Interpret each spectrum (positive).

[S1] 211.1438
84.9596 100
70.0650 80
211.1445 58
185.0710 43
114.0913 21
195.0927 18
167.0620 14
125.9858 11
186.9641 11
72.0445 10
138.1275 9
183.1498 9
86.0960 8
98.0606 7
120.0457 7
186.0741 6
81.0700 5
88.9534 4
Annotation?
Composition C11H19N2O2+; not identified further. Some main peaks are unassigned, so the spectrum may be mixed. Retention 8.4 min.

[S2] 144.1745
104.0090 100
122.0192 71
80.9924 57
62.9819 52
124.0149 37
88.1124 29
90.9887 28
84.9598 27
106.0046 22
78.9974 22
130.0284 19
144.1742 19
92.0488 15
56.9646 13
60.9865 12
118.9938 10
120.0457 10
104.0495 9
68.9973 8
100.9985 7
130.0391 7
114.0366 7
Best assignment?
Best ion formula, uncertain: C9H22N+. Some main peaks are unassigned, so the spectrum may be mixed. Retention 7.1 min.

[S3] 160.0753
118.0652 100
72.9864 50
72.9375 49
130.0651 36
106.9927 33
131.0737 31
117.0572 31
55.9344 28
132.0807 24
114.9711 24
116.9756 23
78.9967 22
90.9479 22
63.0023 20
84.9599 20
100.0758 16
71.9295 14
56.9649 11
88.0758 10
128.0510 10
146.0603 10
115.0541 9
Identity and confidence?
Ion C10H10NO+, likely [M+H]+ of C10H9NO; structure open. Some main peaks are unassigned, so the spectrum may be mixed. Retention 6.7 min.

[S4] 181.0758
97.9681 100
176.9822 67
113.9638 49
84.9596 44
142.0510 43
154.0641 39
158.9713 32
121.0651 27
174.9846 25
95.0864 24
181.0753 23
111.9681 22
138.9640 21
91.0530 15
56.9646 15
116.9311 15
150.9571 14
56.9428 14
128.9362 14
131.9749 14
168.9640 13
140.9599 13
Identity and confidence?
Composition C12H9N2+; not identified further. This scan alone may not settle the call. Some main peaks are unassigned, so the spectrum may be mixed. Retention 7.3 min.

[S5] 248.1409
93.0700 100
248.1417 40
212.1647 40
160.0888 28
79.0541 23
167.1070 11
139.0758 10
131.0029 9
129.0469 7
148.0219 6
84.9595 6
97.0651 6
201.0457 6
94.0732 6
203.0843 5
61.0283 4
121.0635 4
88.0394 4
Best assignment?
Precursor loses HCl to 212.1647. Low-mass fragments fit 167.1070 C10H15O2+, 139.0758 C8H11O2+, 97.0651 C6H9O+, 93.0700 C7H9+, 79.0541 C6H7+. Ranked ion formulas (unconfirmed): C12H23ClNO2+, score 0.12. Retention 7.7 min.

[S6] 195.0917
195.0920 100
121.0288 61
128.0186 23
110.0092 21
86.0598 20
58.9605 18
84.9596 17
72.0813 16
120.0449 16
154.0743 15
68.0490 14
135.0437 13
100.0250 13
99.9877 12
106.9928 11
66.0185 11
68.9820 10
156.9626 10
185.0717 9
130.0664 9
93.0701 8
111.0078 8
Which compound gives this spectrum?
Best ion formula, uncertain: C13H11N2+. This scan alone may not settle the call. Some main peaks are unassigned, so the spectrum may be mixed. Retention 8.0 min.

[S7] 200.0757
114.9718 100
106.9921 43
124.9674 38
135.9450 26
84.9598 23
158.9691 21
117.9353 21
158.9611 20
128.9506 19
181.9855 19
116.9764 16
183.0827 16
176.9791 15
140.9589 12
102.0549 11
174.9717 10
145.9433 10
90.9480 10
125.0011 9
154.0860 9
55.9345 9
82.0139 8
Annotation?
Low-mass fragments fit 102.0549 C4H8NO2+. Retention 6.0 min.

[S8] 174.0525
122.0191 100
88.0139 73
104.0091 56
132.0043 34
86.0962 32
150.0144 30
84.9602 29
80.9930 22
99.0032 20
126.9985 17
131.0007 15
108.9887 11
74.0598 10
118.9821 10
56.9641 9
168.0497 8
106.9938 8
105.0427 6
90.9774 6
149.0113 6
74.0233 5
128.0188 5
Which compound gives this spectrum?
Composition C8H9NNaO2+; not identified further. This ion alone may not settle the call. Some main peaks are unassigned, so the spectrum may be mixed. Retention 8.1 min.

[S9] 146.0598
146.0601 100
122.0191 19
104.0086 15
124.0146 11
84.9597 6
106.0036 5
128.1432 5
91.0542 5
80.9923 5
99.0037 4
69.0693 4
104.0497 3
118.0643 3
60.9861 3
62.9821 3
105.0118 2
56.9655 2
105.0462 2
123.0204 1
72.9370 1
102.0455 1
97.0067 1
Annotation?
Best ion formula, uncertain: C9H8NO+. Retention 6.4 min.

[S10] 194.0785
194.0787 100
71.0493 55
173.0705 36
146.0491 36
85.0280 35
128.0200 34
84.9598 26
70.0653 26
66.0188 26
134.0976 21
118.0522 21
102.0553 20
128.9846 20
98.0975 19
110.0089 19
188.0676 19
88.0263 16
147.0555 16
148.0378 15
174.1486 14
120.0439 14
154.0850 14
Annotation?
Composition C8H13NNaO3+; not identified further. This ion alone may not settle the call. Retention 6.0 min.

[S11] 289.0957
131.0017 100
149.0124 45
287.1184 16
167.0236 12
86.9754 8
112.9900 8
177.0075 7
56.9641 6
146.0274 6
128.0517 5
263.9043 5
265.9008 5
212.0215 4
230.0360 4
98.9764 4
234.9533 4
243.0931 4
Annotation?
Likely calcium adduct ion: CaC12H20NO3Na+. Retention 8.5 min.

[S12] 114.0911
114.0914 100 precursor
86.0601 84 C4H8NO+ (C2H4 lost)
69.0334 20 C4H5O+ (C2H7N lost)
87.0634 3
Which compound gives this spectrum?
[M+H]+ of C6H11NO, probably 1-Ethyl-2-pyrrolidinone, CCN1CCCC1=O. Retention 6.4 min.
Ranked candidates for C6H11NO [M+H]+: 1-Ethyl-2-pyrrolidinone, CCN1CCCC1=O, p=85%; other, p=15%

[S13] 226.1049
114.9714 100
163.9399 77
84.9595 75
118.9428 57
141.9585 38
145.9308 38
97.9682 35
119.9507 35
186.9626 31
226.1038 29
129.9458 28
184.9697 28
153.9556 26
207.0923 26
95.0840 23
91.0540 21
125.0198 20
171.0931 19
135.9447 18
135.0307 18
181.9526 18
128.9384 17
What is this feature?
Composition C9H17NNaO4+; not identified further. This ion alone may not settle the call. Some main peaks are unassigned, so the spectrum may be mixed. Retention 6.1 min.

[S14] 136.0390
80.0496 100 C5H6N+ (C2O2 lost)
108.0443 30 C6H6NO+ (CO lost)
105.0451 16
136.0383 13 precursor
94.0653 13
77.0389 12 C6H5+ (CHNO2 lost)
65.0384 12 C5H5+ (C2HNO2 lost)
90.0362 11
92.0498 10 C6H6N+ (CO2 lost)
120.0450 9
93.0564 7
81.0527 6
58.9953 5
Best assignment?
Ion C7H6NO2+, likely [M+H]+ of C7H5NO2; structure open. Retention 6.3 min.

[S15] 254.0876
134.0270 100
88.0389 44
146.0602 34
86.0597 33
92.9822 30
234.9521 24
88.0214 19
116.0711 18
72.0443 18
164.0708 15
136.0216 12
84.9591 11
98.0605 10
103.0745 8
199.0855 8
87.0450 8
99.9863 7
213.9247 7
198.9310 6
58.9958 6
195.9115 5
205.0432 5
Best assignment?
Low-mass fragments fit 116.0711 C5H10NO2+, 88.0389 C3H6NO2+, 86.0597 C4H8NO+, 72.0443 C3H6NO+. Retention 6.6 min.

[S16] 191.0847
103.0219 100 C4H7OS+ (C3H8N2O lost)
189.0554 49
98.0965 46 C6H12N+ (CH3NO2S lost)
78.0372 40 C2H8NS+
72.0447 39 C3H6NO+
120.0480 35 C4H10NOS+ (C3H5NO lost)
106.0651 31 C7H8N+ (H7NO2S lost)
128.0197 30
114.0539 28
102.0376 26 C4H8NS+ (C3H7NO2 lost)
56.9643 25
135.0460 25
86.0607 22 C4H8NO+
107.0485 19 C7H7O+ (H8N2OS lost)
143.0600 19
132.0469 18 C5H10NOS+ (C2H5NO lost)
110.0082 17
61.0107 13 C2H5S+
156.1369 13
130.0639 13
158.0611 13
70.0652 12 C4H8N+
Identity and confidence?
Ion C7H15N2O2S+, likely [M+H]+ of C7H14N2O2S; structure open. Likely class: Carboxylic acids and derivatives. This scan alone may not settle the call. Retention 7.4 min.

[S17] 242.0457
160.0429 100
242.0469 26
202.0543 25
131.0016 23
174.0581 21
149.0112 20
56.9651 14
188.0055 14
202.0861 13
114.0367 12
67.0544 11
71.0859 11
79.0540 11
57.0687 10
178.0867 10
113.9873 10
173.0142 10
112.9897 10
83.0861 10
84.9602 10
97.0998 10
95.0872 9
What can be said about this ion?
Not annotated. Retention 6.9 min.

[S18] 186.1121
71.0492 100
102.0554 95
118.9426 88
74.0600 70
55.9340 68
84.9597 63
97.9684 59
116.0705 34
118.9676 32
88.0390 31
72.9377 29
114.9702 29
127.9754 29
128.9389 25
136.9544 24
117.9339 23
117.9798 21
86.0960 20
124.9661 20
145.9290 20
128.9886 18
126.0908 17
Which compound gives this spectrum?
Ion C9H16NO3+, likely [M+H]+ of C9H15NO3; structure open. Some main peaks are unassigned, so the spectrum may be mixed. Retention 6.1 min.

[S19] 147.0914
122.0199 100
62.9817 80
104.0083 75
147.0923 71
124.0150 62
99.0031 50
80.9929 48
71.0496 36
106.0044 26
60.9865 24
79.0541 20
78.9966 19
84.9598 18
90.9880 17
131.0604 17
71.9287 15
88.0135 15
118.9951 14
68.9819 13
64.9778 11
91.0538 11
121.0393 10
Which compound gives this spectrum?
Composition C9H11N2+; not identified further. This scan alone may not settle the call. Some main peaks are unassigned, so the spectrum may be mixed. Retention 6.2 min.

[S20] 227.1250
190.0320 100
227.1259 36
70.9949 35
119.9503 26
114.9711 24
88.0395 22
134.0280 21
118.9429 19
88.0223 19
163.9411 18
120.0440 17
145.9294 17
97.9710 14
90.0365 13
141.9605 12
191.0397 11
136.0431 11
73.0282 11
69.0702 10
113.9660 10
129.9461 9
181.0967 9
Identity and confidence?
Best ion formula, uncertain: C10H20NaO4+. The call may need more than this one scan. Some main peaks are unassigned, so the spectrum may be mixed. Retention 7.8 min.

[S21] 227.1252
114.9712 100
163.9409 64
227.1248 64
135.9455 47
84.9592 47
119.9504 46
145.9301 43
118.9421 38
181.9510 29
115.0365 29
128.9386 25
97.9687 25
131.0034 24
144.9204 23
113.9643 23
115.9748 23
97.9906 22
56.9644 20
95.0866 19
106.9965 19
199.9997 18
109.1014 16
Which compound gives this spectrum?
Best ion formula, uncertain: C10H20NaO4+. The call may need more than this one scan. Some main peaks are unassigned, so the spectrum may be mixed. Retention 8.2 min.

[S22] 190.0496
162.0549 100 C9H8NO2+ (CO lost)
144.0446 36 C9H6NO+ (CH2O2 lost)
190.0513 17 precursor
163.0584 16
84.9598 15
98.0959 12
146.0471 11
110.0089 10
147.0571 10
172.0392 8 C10H6NO2+ (H2O lost)
74.0593 7
71.0493 6
174.1496 6
131.9610 6
128.0182 6
130.0648 6
66.0186 5
68.9820 5
167.9770 5
67.0538 5
148.0596 5
86.0978 5
What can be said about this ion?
Ion C10H8NO3+, likely [M+H]+ of C10H7NO3; structure open. Retention 6.3 min.
Ranked candidates for C10H7NO3 [M+H]+: 8-hydroxy-2-quinolinecarboxylic acid, O=C(O)c1ccc2cccc(O)c2n1, p=10%; Kynurenic acid, O=C(O)c1cc(=O)c2ccccc2[nH]1, p=6%; (8-hydroxyquinolin-2-yl) formate, O=COc1ccc2cccc(O)c2n1, p=4%; other, p=80%

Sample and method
Organism: Pseudomonas aeruginosa
Mass spectrometer: maXis
Preparation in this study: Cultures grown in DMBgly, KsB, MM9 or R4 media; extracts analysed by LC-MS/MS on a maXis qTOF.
Sample metadata: medium: DMBgly; strain: TUEPA
Data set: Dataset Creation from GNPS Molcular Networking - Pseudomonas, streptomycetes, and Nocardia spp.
